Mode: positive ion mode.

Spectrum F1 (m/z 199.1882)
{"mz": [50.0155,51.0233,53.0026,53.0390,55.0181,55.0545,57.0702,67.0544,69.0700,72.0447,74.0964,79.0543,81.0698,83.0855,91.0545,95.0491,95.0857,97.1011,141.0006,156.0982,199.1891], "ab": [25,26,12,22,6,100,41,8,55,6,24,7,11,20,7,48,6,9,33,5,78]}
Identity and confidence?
Likely formula C12H23NO ([M+H]+, ion C12H24NO+). What was isolated is the M+1 isotope of that ion. Confidence 0.92. Elutes at 874 s.

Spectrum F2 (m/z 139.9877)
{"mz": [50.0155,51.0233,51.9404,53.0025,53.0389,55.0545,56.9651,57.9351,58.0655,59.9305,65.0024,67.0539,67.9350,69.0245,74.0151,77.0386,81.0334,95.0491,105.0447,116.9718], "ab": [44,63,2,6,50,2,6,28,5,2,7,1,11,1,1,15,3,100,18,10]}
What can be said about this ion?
Formula: undetermined. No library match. Elutes at 871 s.

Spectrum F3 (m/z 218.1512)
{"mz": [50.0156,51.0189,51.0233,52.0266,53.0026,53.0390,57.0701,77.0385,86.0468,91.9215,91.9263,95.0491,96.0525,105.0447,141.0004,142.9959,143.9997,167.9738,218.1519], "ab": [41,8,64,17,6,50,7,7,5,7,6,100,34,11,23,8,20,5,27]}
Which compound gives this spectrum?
Likely formula C12H21NO ([M+Na]+, ion C12H21NNaO+). Another ion of the same compound would help confirm this. Confidence 0.70. Elutes at 873 s.

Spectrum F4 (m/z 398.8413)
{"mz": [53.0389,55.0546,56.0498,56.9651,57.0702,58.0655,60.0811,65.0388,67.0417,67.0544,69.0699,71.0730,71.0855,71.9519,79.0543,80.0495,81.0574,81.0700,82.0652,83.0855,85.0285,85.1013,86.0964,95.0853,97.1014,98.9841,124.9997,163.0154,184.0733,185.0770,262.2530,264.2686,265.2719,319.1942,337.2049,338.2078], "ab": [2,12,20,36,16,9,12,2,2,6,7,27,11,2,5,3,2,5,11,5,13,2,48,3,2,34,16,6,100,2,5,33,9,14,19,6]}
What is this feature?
By mass alone: 86.0964 C5H12N+, 57.0702 C4H9+, 56.0498 C3H6N+. Formula: undetermined. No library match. Elutes at 867 s.

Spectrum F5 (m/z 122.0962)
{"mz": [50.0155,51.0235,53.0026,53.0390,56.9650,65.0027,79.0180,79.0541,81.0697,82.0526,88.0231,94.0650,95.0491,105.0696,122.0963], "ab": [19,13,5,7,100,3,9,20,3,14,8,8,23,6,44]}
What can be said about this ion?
The ion is C8H12N+. This scan alone may not settle the call. Much of the strong signal is not assigned to this ion. Elutes at 871 s.

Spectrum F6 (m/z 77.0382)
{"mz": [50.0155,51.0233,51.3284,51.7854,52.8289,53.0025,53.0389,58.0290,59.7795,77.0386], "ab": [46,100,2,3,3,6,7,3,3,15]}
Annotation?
[M+H-H2O]+ of C6H6O; best candidate, uncertain: Phenol, Oc1ccccc1. Confidence 0.67. Elutes at 869 s.
Candidates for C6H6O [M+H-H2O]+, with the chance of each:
  Phenol, Oc1ccccc1 0.67
  other 0.33

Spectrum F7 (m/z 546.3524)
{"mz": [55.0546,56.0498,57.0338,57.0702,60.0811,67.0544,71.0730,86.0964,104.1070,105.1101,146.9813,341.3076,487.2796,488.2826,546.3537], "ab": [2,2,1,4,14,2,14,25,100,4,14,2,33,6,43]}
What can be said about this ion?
Losses from the precursor: C3H9N to 487.2796. Likely formula C26H54NO7P ([M+Na]+, ion C26H54NNaO7P+). Class: Glycerophospholipids. Confidence 1.00. Elutes at 869 s.

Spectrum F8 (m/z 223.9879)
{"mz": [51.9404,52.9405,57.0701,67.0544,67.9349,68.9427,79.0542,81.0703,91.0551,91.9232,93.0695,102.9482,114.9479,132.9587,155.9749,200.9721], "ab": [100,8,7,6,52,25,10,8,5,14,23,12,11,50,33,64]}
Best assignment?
Likely inorganic or metal-containing ion. Confidence 0.80. Elutes at 874 s.

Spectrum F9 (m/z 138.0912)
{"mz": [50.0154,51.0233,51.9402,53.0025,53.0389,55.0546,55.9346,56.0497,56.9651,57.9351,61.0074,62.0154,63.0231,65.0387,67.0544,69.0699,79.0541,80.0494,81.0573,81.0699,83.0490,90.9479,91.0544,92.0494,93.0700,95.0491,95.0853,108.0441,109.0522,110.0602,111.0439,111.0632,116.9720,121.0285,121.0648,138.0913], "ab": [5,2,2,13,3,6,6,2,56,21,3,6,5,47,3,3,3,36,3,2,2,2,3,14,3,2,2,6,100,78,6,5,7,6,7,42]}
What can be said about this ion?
Losses from the precursor: C2H4 to 110.0602, C2H6O to 92.0494. [M+H]+ of C8H11NO; best candidate, uncertain: p-phenetidine, CCOc1ccc(N)cc1. Confidence 0.60. Elutes at 872 s.
Candidates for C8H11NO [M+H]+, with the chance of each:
  p-phenetidine, CCOc1ccc(N)cc1 0.60
  o-phenetidine, CCOc1ccccc1N 0.05
  other 0.35

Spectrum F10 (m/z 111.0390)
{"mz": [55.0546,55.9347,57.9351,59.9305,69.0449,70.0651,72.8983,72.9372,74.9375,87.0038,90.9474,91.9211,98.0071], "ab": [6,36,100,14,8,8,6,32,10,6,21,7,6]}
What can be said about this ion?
Likely inorganic or metal-containing ion. Confidence 0.80. Elutes at 873 s.

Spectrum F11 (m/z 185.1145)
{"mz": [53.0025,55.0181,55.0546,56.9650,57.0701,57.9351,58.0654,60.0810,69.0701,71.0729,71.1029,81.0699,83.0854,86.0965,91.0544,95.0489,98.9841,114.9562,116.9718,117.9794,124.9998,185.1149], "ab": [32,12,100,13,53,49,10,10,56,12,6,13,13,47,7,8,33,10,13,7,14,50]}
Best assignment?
By mass alone: 60.0810 C3H10N+, 57.0701 C4H9+. Formula: undetermined. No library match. Elutes at 871 s.

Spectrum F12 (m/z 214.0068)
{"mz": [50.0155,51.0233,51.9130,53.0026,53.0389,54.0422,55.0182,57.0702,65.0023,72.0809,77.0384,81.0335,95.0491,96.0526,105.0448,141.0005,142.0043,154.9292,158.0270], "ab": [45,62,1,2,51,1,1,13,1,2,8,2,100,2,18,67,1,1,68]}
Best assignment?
Formula: undetermined. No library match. Elutes at 868 s.

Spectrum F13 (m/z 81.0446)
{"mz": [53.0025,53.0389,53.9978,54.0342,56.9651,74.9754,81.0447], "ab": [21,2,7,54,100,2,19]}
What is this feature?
Losses from the precursor: HCN to 54.0342. Best ion formula, uncertain: C4H5N2+. Much of the strong signal is not assigned to this ion. Elutes at 874 s.

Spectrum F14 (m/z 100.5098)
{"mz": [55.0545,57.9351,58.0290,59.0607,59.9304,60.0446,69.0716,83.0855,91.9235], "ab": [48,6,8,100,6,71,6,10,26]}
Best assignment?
Formula: undetermined. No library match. Elutes at 871 s.

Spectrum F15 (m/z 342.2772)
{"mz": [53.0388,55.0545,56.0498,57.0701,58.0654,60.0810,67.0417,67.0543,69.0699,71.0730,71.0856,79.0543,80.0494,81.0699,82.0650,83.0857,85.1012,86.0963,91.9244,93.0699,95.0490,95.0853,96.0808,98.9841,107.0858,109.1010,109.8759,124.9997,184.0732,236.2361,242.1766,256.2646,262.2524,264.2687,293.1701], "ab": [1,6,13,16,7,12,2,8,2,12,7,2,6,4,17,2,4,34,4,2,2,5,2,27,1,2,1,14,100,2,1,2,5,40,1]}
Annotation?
By mass alone: 86.0963 C5H12N+, 82.0650 C5H8N+, 57.0701 C4H9+. Formula: undetermined. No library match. Elutes at 870 s.

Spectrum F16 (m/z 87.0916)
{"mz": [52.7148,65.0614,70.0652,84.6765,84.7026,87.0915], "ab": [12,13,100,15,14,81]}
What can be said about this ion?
Losses from the precursor: NH3 to 70.0652. Likely formula C4H10N2 ([M+H]+, ion C4H11N2+). Confidence 0.85. Elutes at 869 s.

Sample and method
Sample origin: Homo sapiens
MS platform: Q Exactive
Study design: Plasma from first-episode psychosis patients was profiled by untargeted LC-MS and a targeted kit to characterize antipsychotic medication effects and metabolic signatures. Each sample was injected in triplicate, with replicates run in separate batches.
Clinical group: first episode psychosis
Material: plasma
Title: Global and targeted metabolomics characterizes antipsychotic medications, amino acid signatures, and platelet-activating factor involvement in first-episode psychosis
